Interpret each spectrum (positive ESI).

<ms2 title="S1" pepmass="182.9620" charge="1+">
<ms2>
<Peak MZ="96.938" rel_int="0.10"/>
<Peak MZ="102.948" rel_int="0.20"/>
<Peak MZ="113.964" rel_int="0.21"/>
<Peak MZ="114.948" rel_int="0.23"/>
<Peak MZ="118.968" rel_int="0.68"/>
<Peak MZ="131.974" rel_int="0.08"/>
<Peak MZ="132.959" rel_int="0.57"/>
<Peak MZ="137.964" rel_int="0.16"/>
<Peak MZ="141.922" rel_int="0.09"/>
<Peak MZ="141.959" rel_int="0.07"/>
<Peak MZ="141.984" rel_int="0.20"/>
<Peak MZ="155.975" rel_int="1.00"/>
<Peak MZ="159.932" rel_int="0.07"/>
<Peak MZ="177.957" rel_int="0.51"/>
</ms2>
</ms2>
Reads as inorganic or metal-containing ion. RT = 494 s

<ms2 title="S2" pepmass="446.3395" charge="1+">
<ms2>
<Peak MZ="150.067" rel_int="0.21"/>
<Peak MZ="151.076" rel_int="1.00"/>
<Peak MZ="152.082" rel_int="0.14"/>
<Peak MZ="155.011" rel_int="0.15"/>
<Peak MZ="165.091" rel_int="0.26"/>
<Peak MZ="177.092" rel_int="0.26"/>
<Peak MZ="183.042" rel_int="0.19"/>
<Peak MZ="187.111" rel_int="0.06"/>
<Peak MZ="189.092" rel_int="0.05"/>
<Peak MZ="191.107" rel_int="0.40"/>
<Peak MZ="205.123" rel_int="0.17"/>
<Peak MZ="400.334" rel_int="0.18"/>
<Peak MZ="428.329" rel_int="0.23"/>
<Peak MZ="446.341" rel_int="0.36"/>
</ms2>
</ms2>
Precursor loses H2O to 428.329, CH2O2 to 400.334. Small ions: 151.076 C9H11O2+. Ranked ion formulas (unconfirmed): C24H49NO4P+ (78% of fragment height); C26H44N3O3+ (83% of fragment height). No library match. RT = 495 s

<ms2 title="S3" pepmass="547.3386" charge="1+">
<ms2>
<Peak MZ="57.034" rel_int="0.10" ion="C3H5O+"/>
<Peak MZ="67.055" rel_int="0.13" ion="C5H7+"/>
<Peak MZ="69.070" rel_int="0.13" ion="C5H9+"/>
<Peak MZ="71.050" rel_int="0.23" ion="C4H7O+"/>
<Peak MZ="81.070" rel_int="0.33" ion="C6H9+"/>
<Peak MZ="83.086" rel_int="0.13" ion="C6H11+"/>
<Peak MZ="95.086" rel_int="0.30" ion="C7H11+"/>
<Peak MZ="97.102" rel_int="0.11" ion="C7H13+"/>
<Peak MZ="137.000" rel_int="0.24" ion="C3H6O4P+"/>
<Peak MZ="145.087" rel_int="0.47" ion="C7H13O3+"/>
<Peak MZ="155.011" rel_int="1.00" ion="C3H8O5P+"/>
<Peak MZ="193.027" rel_int="0.12" ion="C6H10O5P+"/>
<Peak MZ="211.037" rel_int="0.11" ion="C6H12O6P+"/>
<Peak MZ="281.078" rel_int="0.50"/>
</ms2>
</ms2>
C28H52O8P+; most likely C28H51O8P as [M+H]+. No structure assigned. Likely class: Glycerophospholipids. RT = 496 s

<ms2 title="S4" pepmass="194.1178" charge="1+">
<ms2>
<Peak MZ="58.066" rel_int="0.21" ion="C3H8N+ (loss of C8H8O2)"/>
<Peak MZ="109.959" rel_int="0.04"/>
<Peak MZ="135.044" rel_int="0.76" ion="C8H7O2+ (loss of C3H9N)"/>
<Peak MZ="194.118" rel_int="1.00" ion="precursor"/>
</ms2>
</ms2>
[M]+ of C11H16NO2; best candidate, uncertain: (4-carboxyphenyl)methyl-trimethylazanium, C[N+](C)(C)Cc1ccc(C(=O)O)cc1. RT = 496 s.
Ranked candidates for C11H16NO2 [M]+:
  0.58 (4-carboxyphenyl)methyl-trimethylazanium, C[N+](C)(C)Cc1ccc(C(=O)O)cc1
  0.06 (3-carboxyphenyl)methyl-trimethylazanium, C[N+](C)(C)Cc1cccc(C(=O)O)c1
  0.36 something else

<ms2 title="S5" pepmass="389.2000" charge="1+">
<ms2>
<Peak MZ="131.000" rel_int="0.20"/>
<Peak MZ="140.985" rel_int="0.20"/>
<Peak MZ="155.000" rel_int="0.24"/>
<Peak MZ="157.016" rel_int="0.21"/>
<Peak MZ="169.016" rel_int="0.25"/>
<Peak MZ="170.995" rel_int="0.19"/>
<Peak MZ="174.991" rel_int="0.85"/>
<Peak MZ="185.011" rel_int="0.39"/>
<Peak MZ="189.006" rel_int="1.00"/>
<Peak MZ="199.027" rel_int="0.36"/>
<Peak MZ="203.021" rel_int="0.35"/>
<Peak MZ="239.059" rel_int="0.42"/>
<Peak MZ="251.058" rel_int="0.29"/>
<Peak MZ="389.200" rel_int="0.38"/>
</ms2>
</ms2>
Reads as metal adduct ion. RT = 498 s

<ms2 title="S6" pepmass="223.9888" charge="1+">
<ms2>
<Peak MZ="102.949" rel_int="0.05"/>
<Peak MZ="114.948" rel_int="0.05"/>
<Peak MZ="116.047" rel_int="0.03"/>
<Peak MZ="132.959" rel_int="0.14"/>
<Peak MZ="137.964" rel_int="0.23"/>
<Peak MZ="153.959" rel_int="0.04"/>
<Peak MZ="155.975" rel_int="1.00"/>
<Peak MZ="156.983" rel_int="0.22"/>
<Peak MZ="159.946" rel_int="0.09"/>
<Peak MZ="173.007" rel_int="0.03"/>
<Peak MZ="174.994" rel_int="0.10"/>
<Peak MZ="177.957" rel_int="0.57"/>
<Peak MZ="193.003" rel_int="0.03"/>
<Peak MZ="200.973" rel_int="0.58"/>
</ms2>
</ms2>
Reads as inorganic or metal-containing ion. RT = 500 s

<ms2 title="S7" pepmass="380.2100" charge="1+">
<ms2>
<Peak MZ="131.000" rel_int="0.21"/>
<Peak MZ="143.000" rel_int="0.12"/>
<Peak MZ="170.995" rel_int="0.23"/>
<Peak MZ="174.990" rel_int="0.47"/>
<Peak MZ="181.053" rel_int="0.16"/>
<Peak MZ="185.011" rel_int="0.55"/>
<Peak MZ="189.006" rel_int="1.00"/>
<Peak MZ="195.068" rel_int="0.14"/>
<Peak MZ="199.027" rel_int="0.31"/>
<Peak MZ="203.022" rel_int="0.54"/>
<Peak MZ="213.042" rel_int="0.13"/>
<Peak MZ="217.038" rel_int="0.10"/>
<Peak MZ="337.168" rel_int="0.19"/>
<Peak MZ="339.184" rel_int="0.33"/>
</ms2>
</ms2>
Reads as metal adduct ion. RT = 501 s

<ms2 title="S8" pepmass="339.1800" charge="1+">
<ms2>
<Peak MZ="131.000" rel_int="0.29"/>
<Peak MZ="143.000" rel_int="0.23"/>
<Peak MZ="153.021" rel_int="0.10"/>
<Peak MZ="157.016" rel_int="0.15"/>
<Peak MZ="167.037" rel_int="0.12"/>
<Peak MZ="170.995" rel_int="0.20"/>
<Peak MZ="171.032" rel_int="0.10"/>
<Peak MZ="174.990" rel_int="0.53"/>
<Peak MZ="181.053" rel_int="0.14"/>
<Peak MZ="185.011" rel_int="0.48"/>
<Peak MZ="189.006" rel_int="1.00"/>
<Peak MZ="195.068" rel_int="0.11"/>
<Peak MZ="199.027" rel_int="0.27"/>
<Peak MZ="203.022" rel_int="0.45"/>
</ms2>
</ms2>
Reads as metal adduct ion. RT = 501 s

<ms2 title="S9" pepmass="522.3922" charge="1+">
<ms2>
<Peak MZ="71.086" rel_int="0.04"/>
<Peak MZ="84.081" rel_int="0.06" ion="C5H10N+"/>
<Peak MZ="86.097" rel_int="0.04" ion="C5H12N+"/>
<Peak MZ="97.101" rel_int="0.04" ion="C7H13+"/>
<Peak MZ="98.985" rel_int="0.04" ion="H4O4P+"/>
<Peak MZ="104.107" rel_int="0.13" ion="C5H14NO+"/>
<Peak MZ="155.011" rel_int="0.13" ion="C3H8O5P+"/>
<Peak MZ="184.074" rel_int="0.19" ion="C5H15NO4P+"/>
<Peak MZ="350.379" rel_int="1.00" ion="C24H48N+ (loss of C3H9O6P)"/>
<Peak MZ="350.420" rel_int="0.05"/>
<Peak MZ="351.383" rel_int="0.20"/>
<Peak MZ="368.390" rel_int="0.37" ion="C24H50NO+ (loss of C3H7O5P)"/>
<Peak MZ="504.382" rel_int="0.18" ion="C27H55NO5P+ (loss of H2O)"/>
<Peak MZ="522.392" rel_int="0.18" ion="precursor"/>
</ms2>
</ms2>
A weak lead: LPE O-22:1, C27H56NO6P, [M+H]+. RT = 503 s

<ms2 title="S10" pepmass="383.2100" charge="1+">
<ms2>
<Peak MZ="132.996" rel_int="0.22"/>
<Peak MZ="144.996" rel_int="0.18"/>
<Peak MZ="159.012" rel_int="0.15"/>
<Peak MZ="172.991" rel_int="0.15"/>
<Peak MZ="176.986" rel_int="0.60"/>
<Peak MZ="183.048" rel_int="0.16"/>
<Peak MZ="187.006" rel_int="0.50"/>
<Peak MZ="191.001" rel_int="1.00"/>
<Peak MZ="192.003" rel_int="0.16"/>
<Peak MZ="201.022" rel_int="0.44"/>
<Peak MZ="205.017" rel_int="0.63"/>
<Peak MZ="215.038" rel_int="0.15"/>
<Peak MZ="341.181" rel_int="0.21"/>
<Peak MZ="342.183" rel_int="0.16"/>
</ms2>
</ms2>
Ranked ion formulas (unconfirmed): C17H35O7S+ (74% of fragment height). The first would be C17H34O7S as [M+H]+. Under C17H35O7S+: peaks explained: 205.017 C7H9O5S+, 201.022 C8H9O4S+, 191.001 C6H7O5S+, 187.006 C7H7O4S+, 183.048 C9H11O2S+, 176.986 C5H5O5S+, 172.991 C6H5O4S+, 159.012 C6H7O3S+, 144.996 C5H5O3S+, 132.996 C4H5O3S+. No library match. RT = 503 s

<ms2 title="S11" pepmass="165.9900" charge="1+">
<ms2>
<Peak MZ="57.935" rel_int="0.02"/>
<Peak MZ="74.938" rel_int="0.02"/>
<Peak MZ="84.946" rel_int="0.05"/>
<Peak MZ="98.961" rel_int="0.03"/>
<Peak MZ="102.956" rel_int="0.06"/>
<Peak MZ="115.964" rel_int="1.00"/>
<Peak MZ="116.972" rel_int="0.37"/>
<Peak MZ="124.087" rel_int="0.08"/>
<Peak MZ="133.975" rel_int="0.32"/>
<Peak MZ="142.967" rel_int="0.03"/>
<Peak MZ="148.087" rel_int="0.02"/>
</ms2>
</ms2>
Reads as inorganic or metal-containing ion. RT = 505 s

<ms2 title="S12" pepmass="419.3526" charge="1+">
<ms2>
<Peak MZ="57.034" rel_int="0.11" ion="C3H5O+"/>
<Peak MZ="69.070" rel_int="0.10" ion="C5H9+"/>
<Peak MZ="79.924" rel_int="0.06"/>
<Peak MZ="83.086" rel_int="0.08" ion="C6H11+"/>
<Peak MZ="84.997" rel_int="0.07"/>
<Peak MZ="95.086" rel_int="0.07" ion="C7H11+"/>
<Peak MZ="97.101" rel_int="0.08" ion="C7H13+"/>
<Peak MZ="111.044" rel_int="0.07" ion="C6H7O2+"/>
<Peak MZ="123.044" rel_int="0.12" ion="C7H7O2+"/>
<Peak MZ="280.935" rel_int="0.07"/>
<Peak MZ="337.183" rel_int="0.09"/>
<Peak MZ="419.355" rel_int="1.00" ion="precursor"/>
</ms2>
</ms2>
Ion formula probably C27H47O3+. RT = 506 s.
Ranked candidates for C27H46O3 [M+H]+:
  0.06 (3-hydroxy-3,7,11,15-tetramethylhexadecyl) benzoate, CC(C)CCCC(C)CCCC(C)CCCC(C)(O)CCOC(=O)c1ccccc1
  0.04 O=C(OCCCCCCCCCCCCCCCCCCCCO)c1ccccc1 (in silico)
  0.90 something else

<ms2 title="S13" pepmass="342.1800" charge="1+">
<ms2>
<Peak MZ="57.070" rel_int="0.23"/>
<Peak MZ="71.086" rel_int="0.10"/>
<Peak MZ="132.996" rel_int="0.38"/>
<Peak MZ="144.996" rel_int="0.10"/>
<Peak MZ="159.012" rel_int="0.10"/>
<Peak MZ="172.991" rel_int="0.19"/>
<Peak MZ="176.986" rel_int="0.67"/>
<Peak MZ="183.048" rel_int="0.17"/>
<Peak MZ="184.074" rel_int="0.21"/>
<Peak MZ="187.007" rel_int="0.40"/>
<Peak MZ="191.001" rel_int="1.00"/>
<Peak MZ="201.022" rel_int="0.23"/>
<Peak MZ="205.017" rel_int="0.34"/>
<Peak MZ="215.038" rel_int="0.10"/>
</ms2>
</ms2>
Likely calcium adduct ion: CaC13H31N2O4Na+. RT = 506 s

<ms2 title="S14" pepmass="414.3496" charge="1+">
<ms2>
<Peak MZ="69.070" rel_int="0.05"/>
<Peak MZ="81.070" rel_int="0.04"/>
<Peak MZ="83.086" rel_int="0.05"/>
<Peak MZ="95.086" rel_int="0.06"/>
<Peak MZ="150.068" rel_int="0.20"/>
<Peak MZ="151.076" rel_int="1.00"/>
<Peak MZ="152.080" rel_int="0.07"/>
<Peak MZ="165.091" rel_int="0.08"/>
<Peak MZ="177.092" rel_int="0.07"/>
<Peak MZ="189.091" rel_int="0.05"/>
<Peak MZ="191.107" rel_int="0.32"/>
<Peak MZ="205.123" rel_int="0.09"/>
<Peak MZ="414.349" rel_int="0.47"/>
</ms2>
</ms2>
Small ions: 95.086 C7H11+, 83.086 C6H11+. Ranked ion formulas (unconfirmed): C24H49NO2P+ (93% of fragment height). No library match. RT = 508 s

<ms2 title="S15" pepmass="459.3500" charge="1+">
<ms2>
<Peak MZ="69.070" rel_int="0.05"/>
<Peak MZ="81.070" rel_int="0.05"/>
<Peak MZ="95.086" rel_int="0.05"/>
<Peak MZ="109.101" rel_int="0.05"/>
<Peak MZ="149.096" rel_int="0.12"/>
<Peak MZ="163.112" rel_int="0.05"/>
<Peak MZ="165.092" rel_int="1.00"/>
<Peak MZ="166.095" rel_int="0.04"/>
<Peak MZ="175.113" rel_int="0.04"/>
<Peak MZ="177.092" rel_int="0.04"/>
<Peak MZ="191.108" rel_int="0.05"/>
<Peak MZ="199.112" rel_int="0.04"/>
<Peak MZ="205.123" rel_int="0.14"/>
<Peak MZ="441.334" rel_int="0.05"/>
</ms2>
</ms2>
Small ions: 163.112 C11H15O+, 149.096 C10H13O+, 95.086 C7H11+, 81.070 C6H9+, 69.070 C5H9+. Ranked ion formulas (unconfirmed): C26H51O4S+ (71% of fragment height). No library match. RT = 508 s

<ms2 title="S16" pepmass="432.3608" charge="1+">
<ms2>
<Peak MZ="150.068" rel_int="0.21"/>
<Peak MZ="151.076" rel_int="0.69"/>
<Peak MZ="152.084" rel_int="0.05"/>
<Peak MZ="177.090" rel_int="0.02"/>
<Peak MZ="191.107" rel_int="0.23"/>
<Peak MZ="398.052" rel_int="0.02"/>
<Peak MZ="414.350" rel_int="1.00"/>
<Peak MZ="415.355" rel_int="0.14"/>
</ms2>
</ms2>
Precursor loses H2O to 414.350. Small ions: 151.076 C9H11O2+. Ranked ion formulas (unconfirmed): C24H51NO3P+ (82% of fragment height). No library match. RT = 509 s

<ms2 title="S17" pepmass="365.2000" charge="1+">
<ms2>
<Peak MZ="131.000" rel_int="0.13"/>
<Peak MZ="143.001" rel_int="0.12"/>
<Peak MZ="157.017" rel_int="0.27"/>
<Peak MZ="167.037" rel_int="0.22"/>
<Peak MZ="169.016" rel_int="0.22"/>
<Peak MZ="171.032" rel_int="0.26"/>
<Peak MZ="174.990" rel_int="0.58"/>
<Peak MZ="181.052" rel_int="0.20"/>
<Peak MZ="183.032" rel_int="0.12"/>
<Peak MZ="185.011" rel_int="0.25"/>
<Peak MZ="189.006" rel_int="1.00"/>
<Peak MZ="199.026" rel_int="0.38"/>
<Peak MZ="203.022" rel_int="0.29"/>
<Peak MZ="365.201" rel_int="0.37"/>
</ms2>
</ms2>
Reads as metal adduct ion. RT = 509 s

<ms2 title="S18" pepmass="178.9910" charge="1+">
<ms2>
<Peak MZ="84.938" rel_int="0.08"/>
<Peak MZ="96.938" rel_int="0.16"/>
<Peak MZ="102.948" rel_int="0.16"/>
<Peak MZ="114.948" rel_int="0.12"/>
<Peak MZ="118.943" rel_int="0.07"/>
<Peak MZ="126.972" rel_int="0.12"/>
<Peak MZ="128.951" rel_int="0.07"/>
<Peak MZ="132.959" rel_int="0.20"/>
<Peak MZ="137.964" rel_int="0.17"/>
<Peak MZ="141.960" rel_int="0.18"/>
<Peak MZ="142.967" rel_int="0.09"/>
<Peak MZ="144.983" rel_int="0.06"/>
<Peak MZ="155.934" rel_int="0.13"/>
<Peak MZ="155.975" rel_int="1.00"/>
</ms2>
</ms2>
Reads as inorganic or metal-containing ion. RT = 510 s

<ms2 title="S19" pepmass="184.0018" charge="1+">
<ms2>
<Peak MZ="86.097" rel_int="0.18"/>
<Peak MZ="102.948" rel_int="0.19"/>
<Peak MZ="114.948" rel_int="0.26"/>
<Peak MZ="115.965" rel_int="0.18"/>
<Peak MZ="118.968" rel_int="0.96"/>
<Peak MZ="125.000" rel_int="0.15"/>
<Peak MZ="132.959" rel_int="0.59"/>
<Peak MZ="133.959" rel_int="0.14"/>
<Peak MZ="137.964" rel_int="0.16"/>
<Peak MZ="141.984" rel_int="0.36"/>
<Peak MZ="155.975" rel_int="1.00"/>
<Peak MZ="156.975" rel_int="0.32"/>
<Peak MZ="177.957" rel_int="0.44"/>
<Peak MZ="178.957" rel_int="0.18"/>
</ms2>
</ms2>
Reads as inorganic or metal-containing ion. RT = 510 s

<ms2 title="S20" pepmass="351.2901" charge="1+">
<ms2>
<Peak MZ="69.070" rel_int="0.11" ion="C5H9+"/>
<Peak MZ="81.070" rel_int="0.11" ion="C6H9+"/>
<Peak MZ="93.070" rel_int="0.05" ion="C7H9+"/>
<Peak MZ="95.086" rel_int="0.10" ion="C7H11+"/>
<Peak MZ="107.086" rel_int="0.12" ion="C8H11+"/>
<Peak MZ="109.101" rel_int="0.05" ion="C8H13+"/>
<Peak MZ="121.101" rel_int="0.04" ion="C9H13+"/>
<Peak MZ="123.081" rel_int="0.05" ion="C8H11O+"/>
<Peak MZ="123.117" rel_int="0.03" ion="C9H15+"/>
<Peak MZ="179.143" rel_int="0.11" ion="C12H19O+ (loss of C10H20O2)"/>
<Peak MZ="180.146" rel_int="0.03"/>
<Peak MZ="293.210" rel_int="0.09"/>
<Peak MZ="333.278" rel_int="0.20"/>
<Peak MZ="351.290" rel_int="1.00" ion="precursor"/>
</ms2>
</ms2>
Ion formula C22H39O3+; adduct and structure open. RT = 511 s

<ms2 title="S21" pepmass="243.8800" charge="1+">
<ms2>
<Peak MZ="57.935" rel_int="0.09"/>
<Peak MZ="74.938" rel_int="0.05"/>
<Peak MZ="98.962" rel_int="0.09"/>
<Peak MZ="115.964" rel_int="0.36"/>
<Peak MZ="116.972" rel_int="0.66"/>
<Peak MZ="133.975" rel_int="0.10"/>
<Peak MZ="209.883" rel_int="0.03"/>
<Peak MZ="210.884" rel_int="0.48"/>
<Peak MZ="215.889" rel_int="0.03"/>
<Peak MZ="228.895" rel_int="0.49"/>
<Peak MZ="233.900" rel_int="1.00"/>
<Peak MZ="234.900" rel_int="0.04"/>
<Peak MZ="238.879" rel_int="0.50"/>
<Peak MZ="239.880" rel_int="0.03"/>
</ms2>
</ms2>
Reads as inorganic or metal-containing ion. RT = 511 s

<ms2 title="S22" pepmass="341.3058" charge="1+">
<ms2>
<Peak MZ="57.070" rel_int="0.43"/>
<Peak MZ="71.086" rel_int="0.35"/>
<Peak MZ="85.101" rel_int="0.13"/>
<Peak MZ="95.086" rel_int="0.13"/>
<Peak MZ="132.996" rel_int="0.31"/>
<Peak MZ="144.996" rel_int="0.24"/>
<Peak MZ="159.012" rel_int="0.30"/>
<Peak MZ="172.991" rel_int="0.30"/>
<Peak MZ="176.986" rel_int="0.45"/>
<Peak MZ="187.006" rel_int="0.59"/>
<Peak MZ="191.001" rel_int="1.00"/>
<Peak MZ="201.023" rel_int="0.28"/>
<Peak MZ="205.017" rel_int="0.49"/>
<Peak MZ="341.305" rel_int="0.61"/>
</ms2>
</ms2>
Ion formula C21H41O3+; adduct and structure open. A better scan would help confirm this. Some main peaks are unassigned, so the spectrum may be mixed. RT = 512 s

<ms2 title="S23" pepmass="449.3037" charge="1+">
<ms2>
<Peak MZ="57.891" rel_int="0.04"/>
<Peak MZ="98.984" rel_int="0.34" ion="H4O4P+"/>
<Peak MZ="142.154" rel_int="0.05"/>
<Peak MZ="144.810" rel_int="0.05"/>
<Peak MZ="155.011" rel_int="1.00" ion="C3H8O5P+"/>
<Peak MZ="183.042" rel_int="0.95" ion="C5H12O5P+"/>
<Peak MZ="307.777" rel_int="0.05"/>
</ms2>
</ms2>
Ion formula probably C23H46O6P+. A better scan would help confirm this. RT = 518 s

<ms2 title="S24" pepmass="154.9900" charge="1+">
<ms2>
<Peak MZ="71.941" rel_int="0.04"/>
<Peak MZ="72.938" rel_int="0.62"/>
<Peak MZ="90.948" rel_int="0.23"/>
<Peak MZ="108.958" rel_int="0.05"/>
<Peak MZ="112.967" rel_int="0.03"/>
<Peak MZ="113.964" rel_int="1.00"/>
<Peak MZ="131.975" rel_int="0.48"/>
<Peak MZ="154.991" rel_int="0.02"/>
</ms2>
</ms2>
Reads as inorganic or metal-containing ion. RT = 519 s

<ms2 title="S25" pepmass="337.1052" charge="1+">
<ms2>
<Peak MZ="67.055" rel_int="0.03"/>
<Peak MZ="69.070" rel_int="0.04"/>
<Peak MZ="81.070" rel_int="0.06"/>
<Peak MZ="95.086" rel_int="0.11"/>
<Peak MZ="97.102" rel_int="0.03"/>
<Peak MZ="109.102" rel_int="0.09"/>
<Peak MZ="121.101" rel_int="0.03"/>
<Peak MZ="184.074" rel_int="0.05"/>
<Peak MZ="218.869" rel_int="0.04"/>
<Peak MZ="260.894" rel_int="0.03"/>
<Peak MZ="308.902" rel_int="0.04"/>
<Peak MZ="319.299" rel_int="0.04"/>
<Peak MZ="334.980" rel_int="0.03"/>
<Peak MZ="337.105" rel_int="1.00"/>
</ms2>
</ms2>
Small ions: 121.101 C9H13+, 109.102 C8H13+, 97.102 C7H13+, 95.086 C7H11+, 81.070 C6H9+, 69.070 C5H9+, 67.055 C5H7+. Ranked ion formulas (unconfirmed): C13H22O8P+ (61% of fragment height); C18H18NaO5+ (61% of fragment height). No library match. RT = 520 s

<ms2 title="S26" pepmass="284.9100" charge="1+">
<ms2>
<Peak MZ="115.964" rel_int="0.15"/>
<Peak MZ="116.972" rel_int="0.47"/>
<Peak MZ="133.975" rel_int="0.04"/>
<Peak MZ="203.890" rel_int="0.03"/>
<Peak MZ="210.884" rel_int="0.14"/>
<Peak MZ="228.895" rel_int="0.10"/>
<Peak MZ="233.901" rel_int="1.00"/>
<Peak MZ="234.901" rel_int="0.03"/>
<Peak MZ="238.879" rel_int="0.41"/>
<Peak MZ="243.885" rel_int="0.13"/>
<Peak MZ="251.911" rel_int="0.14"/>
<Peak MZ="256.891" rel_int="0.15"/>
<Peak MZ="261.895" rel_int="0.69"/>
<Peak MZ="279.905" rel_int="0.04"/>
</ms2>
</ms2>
Reads as inorganic or metal-containing ion. RT = 520 s

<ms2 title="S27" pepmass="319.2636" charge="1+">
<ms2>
<Peak MZ="67.055" rel_int="0.23" ion="C5H7+"/>
<Peak MZ="81.070" rel_int="0.41" ion="C6H9+"/>
<Peak MZ="93.070" rel_int="0.38" ion="C7H9+"/>
<Peak MZ="95.086" rel_int="0.34" ion="C7H11+"/>
<Peak MZ="107.086" rel_int="0.31" ion="C8H11+"/>
<Peak MZ="119.086" rel_int="0.30" ion="C9H11+"/>
<Peak MZ="121.101" rel_int="0.58" ion="C9H13+ (loss of C12H22O2)"/>
<Peak MZ="133.101" rel_int="0.29" ion="C10H13+ (loss of C11H22O2)"/>
<Peak MZ="135.117" rel_int="0.30" ion="C10H15+ (loss of C11H20O2)"/>
<Peak MZ="147.117" rel_int="0.25" ion="C11H15+ (loss of C10H20O2)"/>
<Peak MZ="203.180" rel_int="0.24" ion="C15H23+ (loss of C6H12O2)"/>
<Peak MZ="269.227" rel_int="0.25" ion="C20H29+ (loss of CH6O2)"/>
<Peak MZ="287.237" rel_int="0.25" ion="C20H31O+ (loss of CH4O)"/>
<Peak MZ="319.264" rel_int="1.00" ion="precursor"/>
</ms2>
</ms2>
A weak lead: FA 20:3;O methyl ester, C21H36O3, [M+H-H2O]+. RT = 523 s

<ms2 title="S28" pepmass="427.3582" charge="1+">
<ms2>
<Peak MZ="57.070" rel_int="0.07" ion="C4H9+"/>
<Peak MZ="69.070" rel_int="0.22" ion="C5H9+"/>
<Peak MZ="81.070" rel_int="0.08" ion="C6H9+"/>
<Peak MZ="83.086" rel_int="0.11" ion="C6H11+"/>
<Peak MZ="95.086" rel_int="0.08" ion="C7H11+"/>
<Peak MZ="97.102" rel_int="0.04"/>
<Peak MZ="149.097" rel_int="0.07" ion="C10H13O+"/>
<Peak MZ="163.112" rel_int="0.07" ion="C11H15O+"/>
<Peak MZ="165.091" rel_int="1.00" ion="C10H13O2+"/>
<Peak MZ="177.091" rel_int="0.06" ion="C11H13O2+"/>
<Peak MZ="191.108" rel_int="0.07" ion="C12H15O2+"/>
<Peak MZ="203.107" rel_int="0.09" ion="C13H15O2+"/>
<Peak MZ="205.123" rel_int="0.14" ion="C13H17O2+"/>
<Peak MZ="427.360" rel_int="0.04" ion="precursor"/>
</ms2>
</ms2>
C29H47O2+; most likely C29H46O2 as [M+H]+. No structure assigned. Likely class: Prenol lipids. RT = 523 s.
Ranked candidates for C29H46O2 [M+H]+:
  0.49 CC(C)=CCCC(C)=CCCC(C)CCCC1(C)CCc2c(C)c(O)c(C)c(C)c2O1
  0.51 something else

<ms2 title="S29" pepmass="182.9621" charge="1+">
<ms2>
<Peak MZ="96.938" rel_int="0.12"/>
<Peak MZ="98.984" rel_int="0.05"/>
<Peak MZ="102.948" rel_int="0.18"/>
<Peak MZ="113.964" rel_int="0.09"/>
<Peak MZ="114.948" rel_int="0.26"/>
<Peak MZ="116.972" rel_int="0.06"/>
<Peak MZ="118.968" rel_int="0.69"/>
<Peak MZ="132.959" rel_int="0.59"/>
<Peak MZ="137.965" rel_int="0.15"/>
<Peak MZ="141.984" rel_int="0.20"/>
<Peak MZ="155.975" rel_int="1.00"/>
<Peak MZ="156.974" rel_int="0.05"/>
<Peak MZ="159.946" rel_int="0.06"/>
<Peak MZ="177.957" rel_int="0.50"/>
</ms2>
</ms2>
Reads as inorganic or metal-containing ion. RT = 525 s

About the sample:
Source: Mus musculus
Instrument: Q Exactive
Extract: methanol-water (1:1)
Method: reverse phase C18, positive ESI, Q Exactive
Study: ABX 3D Mouse Plates 1-16
Repository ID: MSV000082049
